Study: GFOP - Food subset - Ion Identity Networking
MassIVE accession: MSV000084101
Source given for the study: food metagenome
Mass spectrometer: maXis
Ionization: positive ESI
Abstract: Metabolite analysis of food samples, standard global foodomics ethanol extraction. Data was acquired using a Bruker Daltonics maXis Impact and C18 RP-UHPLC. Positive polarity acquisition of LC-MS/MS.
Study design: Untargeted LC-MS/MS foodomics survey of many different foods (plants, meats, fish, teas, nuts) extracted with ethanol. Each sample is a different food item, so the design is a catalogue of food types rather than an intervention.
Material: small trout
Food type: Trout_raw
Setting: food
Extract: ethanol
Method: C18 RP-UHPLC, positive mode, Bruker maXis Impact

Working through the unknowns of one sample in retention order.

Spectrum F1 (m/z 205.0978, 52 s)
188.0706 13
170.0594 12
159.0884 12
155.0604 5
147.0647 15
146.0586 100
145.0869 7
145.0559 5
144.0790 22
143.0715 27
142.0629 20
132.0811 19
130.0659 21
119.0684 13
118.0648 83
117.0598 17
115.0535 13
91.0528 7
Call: Best ion formula, uncertain: C11H13N2O2+. A better scan would help confirm this.

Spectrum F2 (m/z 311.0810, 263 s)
311.0817 13 precursor
245.1032 9 C12H13N4O2+ (H2O2S lost)
230.0784 4
218.0223 6 C6H8N3O4S+ (C6H7N lost)
173.0584 6
157.0781 5
157.0148 2
156.0766 100 C6H10N3O2+ (C6H5NO2S lost)
156.0115 33 C6H6NO2S+ (C6H9N3O2 lost)
155.0681 6
154.0607 9 C6H8N3O2+ (C6H7NO2S lost)
141.0519 4
127.0494 3
125.0576 3
110.0596 4
109.0491 2
108.0443 32 C6H6NO+
92.0504 19 C6H6N+
Call: Likely Sulfadimethoxine, COc1cc(NS(=O)(=O)c2ccc(N)cc2)nc(OC)n1 (C12H14N4O4S, [M+H]+). Class: Benzene and substituted derivatives. (p = 0.79).
Chance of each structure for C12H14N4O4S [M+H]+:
- Sulfadimethoxine, COc1cc(NS(=O)(=O)c2ccc(N)cc2)nc(OC)n1 (79%)
- sulphamoprine, COc1cc(OC)nc(NS(=O)(=O)c2ccc(N)cc2)n1 (9%)
- Sulfadoxine, COc1ncnc(NS(=O)(=O)c2ccc(N)cc2)c1OC (5%)
- not listed (7%)

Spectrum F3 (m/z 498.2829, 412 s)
393.2419 3
327.2712 3
326.2689 11 C19H36NO3+ (C3H9O6P lost)
315.2798 3
314.2774 21
313.2739 100 C19H37O3+ (C3H8NO6P lost)
239.2371 4 C16H31O+
173.0209 10 C3H10O6P+
155.0103 13 C3H8O5P+
98.9848 5 H4O4P+
88.0398 5 C3H6NO2+
Call: Probably LPS 16:0, C22H44NO9P, as [M+H]+. (p = 0.76)

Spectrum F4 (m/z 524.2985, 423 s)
419.2567 2
353.2890 4
352.2856 14 C21H38NO3+ (C3H9O6P lost)
341.2960 2
340.2929 22
339.2894 100 C21H39O3+ (C3H8NO6P lost)
265.2541 8
185.0775 4
184.0736 62
173.0211 12 C3H10O6P+
155.0109 13 C3H8O5P+
135.1171 3
124.9998 2
106.0501 3
98.9852 5
88.0405 5
Call: A weak lead: LPS 18:1, C24H46NO9P, [M+H]+. (p = 0.65)

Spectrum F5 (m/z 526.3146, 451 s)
421.2720 4
355.3036 3
354.3015 11 C21H40NO3+ (C3H9O6P lost)
342.3100 23
341.3056 100 C21H41O3+ (C3H8NO6P lost)
267.2676 5 C18H35O+
185.0794 2
184.0740 31
173.0205 11 C3H10O6P+
155.0098 14 C3H8O5P+
98.9839 5 H4O4P+
88.0396 5 C3H6NO2+
Call: A weak lead: LPS 18:0, C24H48NO9P, [M+H]+. (p = 0.57)

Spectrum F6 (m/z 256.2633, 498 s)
256.2634 100 precursor
130.1244 3
116.1079 6 C6H14NO+ (C10H20 lost)
102.0915 12 C5H12NO+ (C11H22 lost)
88.0773 7
Call: Composition C16H34NO+; not identified further. A better scan would help confirm this. (p = 0.97).
Chance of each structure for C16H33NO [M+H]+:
- N-(9-methyldecyl)pentanamide, CCCCC(=O)NCCCCCCCCC(C)C (20%)
- Palmitamide, CCCCCCCCCCCCCCCC(N)=O (11%)
- N-tetradecylacetamide, CCCCCCCCCCCCCCNC(C)=O (10%)
- N-undecylpentanamide, CCCCCCCCCCCNC(=O)CCCC (10%)
- N-methylpentadecanamide, CCCCCCCCCCCCCCC(=O)NC (8%)
- not listed (41%)

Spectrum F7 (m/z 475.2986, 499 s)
419.2325 13 C24H36O4P+ (C4H8 lost)
364.1777 21
363.1727 99 C20H28O4P+ (C8H16 lost)
308.1129 22
307.1108 100
252.0498 28
251.0469 84 C12H12O4P+
175.0233 5
Call: Ion C28H44O4P+, likely [M+H]+ of C28H43O4P; structure open. Class: Organic phosphoric acids and derivatives. (p = 0.90).
Chance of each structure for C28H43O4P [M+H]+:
- bis(2,4-ditert-butylphenyl) hydrogen phosphate, CC(C)(C)c1ccc(OP(=O)(O)Oc2ccc(C(C)(C)C)cc2C(C)(C)C)c(C(C)(C)C)c1 (30%)
- bis(2,6-ditert-butylphenyl) hydrogen phosphate, CC(C)(C)c1cccc(C(C)(C)C)c1OP(=O)(O)Oc1c(C(C)(C)C)cccc1C(C)(C)C (7%)
- CC(C)(C)CC(C)(C)c1ccc(OP(=O)(O)Oc2ccc(C(C)(C)CC(C)(C)C)cc2)cc1 (4%)
- bis(3,5-ditert-butylphenyl) hydrogen phosphate, CC(C)(C)c1cc(OP(=O)(O)Oc2cc(C(C)(C)C)cc(C(C)(C)C)c2)cc(C(C)(C)C)c1 (3%)
- not listed (56%)

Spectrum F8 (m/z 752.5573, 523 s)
752.5610 29 precursor
750.5355 5
710.5267 9
709.5168 23 C41H74O7P+ (C2H5N lost)
697.4835 5
611.5408 10 C41H71O3+ (C2H8NO4P lost)
590.5615 5
589.5610 19
573.4872 6 C37H65O4+ (C6H14NO3P lost)
551.5026 6 C35H67O4+
392.2972 7
363.2858 5
362.2795 8
361.2719 22 C23H37O3+
307.2973 4
294.3152 4 C20H40N+
184.0731 100
164.0095 14
146.9793 10
Call: Best ion formula, uncertain: C43H79NO7P+. A better scan would help confirm this. (p = 0.69)

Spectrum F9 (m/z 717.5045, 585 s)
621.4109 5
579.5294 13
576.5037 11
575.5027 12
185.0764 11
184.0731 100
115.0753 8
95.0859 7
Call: By mass alone: 115.0753 C6H11O2+, 95.0859 C7H11+.

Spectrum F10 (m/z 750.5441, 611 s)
750.5430 65 precursor
748.5984 7
709.5158 10
708.5040 23
707.5002 47 C39H73NaO7P+ (C2H5N lost)
611.5298 8
607.5574 21
606.5528 67
605.5491 19
587.5400 12 C39H71O3+ (C2H7NNaO4P lost)
576.5100 8
575.5050 24 C37H67O4+ (C4H11NNaO3P lost)
439.2163 8
361.2770 14 C26H35N+•
308.3007 8
307.3000 13 C21H39O+
184.0736 100
164.0096 38
149.1298 8
137.1313 7
120.9647 9
95.0869 9
Call: Best ion formula, uncertain: C41H78NNaO7P+. Class: Glycerophospholipids. This ion alone may not settle the call. (p = 0.86)

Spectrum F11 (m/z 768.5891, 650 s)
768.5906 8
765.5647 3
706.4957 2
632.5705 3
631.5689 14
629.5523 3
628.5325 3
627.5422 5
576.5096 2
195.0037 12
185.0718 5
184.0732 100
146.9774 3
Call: Best ion formula, uncertain: C44H83NO7P+. This ion alone may not settle the call. (p = 0.65)

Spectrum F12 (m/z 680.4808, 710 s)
678.4093 7
677.4070 8
665.4566 8
664.4589 35 C42H65O4P+•
663.4567 67
609.3980 8
608.3979 31
607.3925 92 C38H56O4P+ (C4H11N lost)
607.3070 6
553.3489 10
552.3292 42
551.3308 100 C34H48O4P+ (C8H19N lost)
551.2424 5
496.2719 23
496.2328 5
495.2665 86 C30H40O4P+ (C12H27N lost)
440.2057 5
439.2025 19 C26H32O4P+
383.1613 5
Call: Likely Tris(2,4-di-tert-butylphenyl)phosphate, CC(C)(C)c1ccc(OP(=O)(Oc2ccc(C(C)(C)C)cc2C(C)(C)C)Oc2ccc(C(C)(C)C)cc2C(C)(C)C)c(C(C)(C)C)c1 (C42H63O4P, [M+NH4]+). Class: Organic phosphoric acids and derivatives. (p = 0.83).
Chance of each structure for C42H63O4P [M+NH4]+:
- Tris(2,4-di-tert-butylphenyl)phosphate, CC(C)(C)c1ccc(OP(=O)(Oc2ccc(C(C)(C)C)cc2C(C)(C)C)Oc2ccc(C(C)(C)C)cc2C(C)(C)C)c(C(C)(C)C)c1 (83%)
- not listed (17%)

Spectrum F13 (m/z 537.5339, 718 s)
537.5338 3 precursor
535.3250 2
300.3086 5
299.3076 23
283.2828 18
282.2790 100 C18H36NO+
281.2943 15 C18H37N2+
Call: [M+H]+ of C34H68N2O2; a weak lead is N-[2-(hexadecanoylamino)ethyl]hexadecanamide, CCCCCCCCCCCCCCCC(=O)NCCNC(=O)CCCCCCCCCCCCCCC or something close to it. A better scan would help confirm this. (p = 0.55).
Chance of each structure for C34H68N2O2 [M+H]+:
- N-[2-(hexadecanoylamino)ethyl]hexadecanamide, CCCCCCCCCCCCCCCC(=O)NCCNC(=O)CCCCCCCCCCCCCCC (55%)
- not listed (45%)

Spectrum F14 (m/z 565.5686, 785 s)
565.5670 9 precursor
563.3751 7
328.3423 4
327.3401 28
311.3159 27
310.3107 88 C20H40NO+
309.3286 20
300.3146 5
299.3037 31
283.2788 17
282.2795 100 C18H36NO+
281.2959 15 C18H37N2+
226.9486 6
158.9639 5
Call: Best ion formula, uncertain: C36H73N2O2+. This spectrum alone may not be enough to confirm it. (p = 0.80).
Chance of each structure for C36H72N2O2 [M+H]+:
- N-[2-(hexadecanoylamino)ethyl]octadecanamide, CCCCCCCCCCCCCCCCCC(=O)NCCNC(=O)CCCCCCCCCCCCCCC (11%)
- CCCCCCCCCCCCCCCC(=O)NCCN(CC)C(=O)CCCCCCCCCCCCCCC (in silico) (5%)
- not listed (84%)

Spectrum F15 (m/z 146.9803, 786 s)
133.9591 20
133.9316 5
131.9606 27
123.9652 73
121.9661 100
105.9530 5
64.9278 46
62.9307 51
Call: Likely inorganic or metal-containing ion. (p = 0.80)

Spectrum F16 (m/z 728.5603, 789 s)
726.5358 6
590.5587 5
589.5522 17
588.5423 6
587.5369 8 C39H71O3+ (C2H8NO4P lost)
392.2923 12 C20H43NO4P+
388.8530 9
365.3021 5
362.9219 6
339.2857 11
338.2780 20
337.2736 100 C21H37O3+
320.8596 8
307.3023 10
294.3139 10
290.2936 4
252.8740 12
226.9493 16
184.0729 38
158.9655 7
123.1165 7 C9H15+
109.1039 5
Call: Best ion formula, uncertain: C41H79NO7P+. This spectrum alone may not be enough to confirm it. (p = 0.76)
